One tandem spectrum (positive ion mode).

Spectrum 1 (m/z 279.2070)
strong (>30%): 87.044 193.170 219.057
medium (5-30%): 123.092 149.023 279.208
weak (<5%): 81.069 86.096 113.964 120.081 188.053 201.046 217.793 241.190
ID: Likely formula C16H26N2O2 ([M+H]+, ion C16H27N2O2+). Estimated probability 0.72. Observed at 6.1 min.

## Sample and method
Sample origin: Amycolatopsis japonicum
MS platform: Orbitrap ID-X
Preparation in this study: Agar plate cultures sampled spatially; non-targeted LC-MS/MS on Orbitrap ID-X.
Sample metadata: setting: agar plate
Study: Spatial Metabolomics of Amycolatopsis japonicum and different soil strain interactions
